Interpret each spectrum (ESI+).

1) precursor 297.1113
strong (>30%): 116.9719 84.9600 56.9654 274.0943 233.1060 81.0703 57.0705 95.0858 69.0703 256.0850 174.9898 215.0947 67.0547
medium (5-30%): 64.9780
Fragments with one fitting formula: 95.0858 C7H11+, 81.0703 C6H9+, 69.0703 C5H9+, 67.0547 C5H7+, 57.0705 C4H9+. Retention 1.3 min.

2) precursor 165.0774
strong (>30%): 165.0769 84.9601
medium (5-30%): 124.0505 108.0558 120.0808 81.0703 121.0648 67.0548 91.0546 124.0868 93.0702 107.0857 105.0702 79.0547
Fragments with one fitting formula: 124.0505 C5H6N3O+, 121.0648 C8H9O+, 120.0808 C8H10N+, 108.0558 C5H6N3+, 107.0857 C8H11+, 105.0702 C8H9+, 93.0702 C7H9+, 91.0546 C7H7+. Commonly read as 120.0808 (phenylalanine immonium), though other structures fit. Retention 1.6 min.

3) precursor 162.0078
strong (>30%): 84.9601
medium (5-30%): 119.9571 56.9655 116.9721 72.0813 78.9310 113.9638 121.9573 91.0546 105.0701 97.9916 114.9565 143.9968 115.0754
Reads as inorganic or metal-containing ion. Retention 1.3 min.

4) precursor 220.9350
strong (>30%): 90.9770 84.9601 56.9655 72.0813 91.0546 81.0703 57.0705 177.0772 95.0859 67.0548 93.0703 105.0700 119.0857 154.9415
No confident match or formula. Retention 1.4 min.

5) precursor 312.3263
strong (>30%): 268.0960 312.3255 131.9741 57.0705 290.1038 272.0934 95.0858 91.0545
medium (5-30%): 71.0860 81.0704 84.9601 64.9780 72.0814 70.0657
Best ion formula, uncertain: C20H42NO+. This spectrum alone may not be enough to confirm it. Retention 1.4 min.

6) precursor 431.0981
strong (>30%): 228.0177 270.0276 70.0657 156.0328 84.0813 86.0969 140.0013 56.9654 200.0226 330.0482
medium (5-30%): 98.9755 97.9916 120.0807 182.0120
Likely calcium adduct ion: CaC15H23N2O10+. Retention 1.2 min.

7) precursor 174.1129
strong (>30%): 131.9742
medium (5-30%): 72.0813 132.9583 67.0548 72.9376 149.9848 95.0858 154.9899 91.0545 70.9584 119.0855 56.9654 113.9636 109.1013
Likely formula C8H15NO3 ([M+H]+, ion C8H16NO3+). Much of the strong signal is not assigned to this ion. Retention 1.6 min.

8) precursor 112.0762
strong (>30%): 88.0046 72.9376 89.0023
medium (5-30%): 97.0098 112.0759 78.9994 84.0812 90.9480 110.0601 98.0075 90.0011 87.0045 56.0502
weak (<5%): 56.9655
Best ion formula, uncertain: C6H10NO+. Another ion of the same compound would help confirm this. Much of the strong signal is not assigned to this ion. Retention 1.3 min.

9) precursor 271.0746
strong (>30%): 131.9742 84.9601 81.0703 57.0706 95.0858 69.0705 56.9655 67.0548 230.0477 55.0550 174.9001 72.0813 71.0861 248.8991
Fragments with one fitting formula: 95.0858 C7H11+, 81.0703 C6H9+, 72.0813 C4H10N+, 71.0861 C5H11+, 69.0705 C5H9+, 67.0548 C5H7+, 57.0706 C4H9+, 55.0550 C4H7+. Retention 1.4 min.

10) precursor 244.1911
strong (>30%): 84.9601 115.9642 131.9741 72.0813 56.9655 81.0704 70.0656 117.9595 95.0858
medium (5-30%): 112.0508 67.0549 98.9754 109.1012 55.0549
Best ion formula, uncertain: C13H26NO3+. Much of the strong signal is not assigned to this ion. Retention 1.4 min.

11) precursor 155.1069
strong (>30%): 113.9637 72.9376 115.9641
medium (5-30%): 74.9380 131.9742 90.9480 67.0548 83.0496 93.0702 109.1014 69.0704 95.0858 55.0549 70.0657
Likely formula C9H14O2 ([M+H]+, ion C9H15O2+). Much of the strong signal is not assigned to this ion. Retention 1.6 min.

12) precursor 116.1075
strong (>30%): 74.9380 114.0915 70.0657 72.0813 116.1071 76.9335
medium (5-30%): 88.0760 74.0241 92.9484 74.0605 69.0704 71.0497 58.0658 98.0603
The ion is C6H14NO+. Retention 1.5 min.

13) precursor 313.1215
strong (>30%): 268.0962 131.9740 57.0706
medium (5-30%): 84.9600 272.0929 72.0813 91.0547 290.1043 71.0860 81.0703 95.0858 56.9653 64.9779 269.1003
Best ion formula, uncertain: C14H21N2O4S+. This spectrum alone may not be enough to confirm it. Retention 1.4 min.

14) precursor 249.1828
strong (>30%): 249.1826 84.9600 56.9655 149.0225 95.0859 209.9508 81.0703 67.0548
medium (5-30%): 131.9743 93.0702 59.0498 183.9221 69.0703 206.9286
The ion is C14H26NaO2+. Another ion of the same compound would help confirm this. Retention 1.5 min.

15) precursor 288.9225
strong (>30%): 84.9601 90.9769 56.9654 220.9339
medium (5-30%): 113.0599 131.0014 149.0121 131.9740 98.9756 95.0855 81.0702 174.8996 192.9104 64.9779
Fragments with one fitting formula: 81.0702 C6H9+. Retention 1.3 min.

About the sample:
Instrument: Q Exactive Plus
Sample: run type: standard; method: C8 reverse phase, positive mode ddMS2, Q Exactive Plus
Data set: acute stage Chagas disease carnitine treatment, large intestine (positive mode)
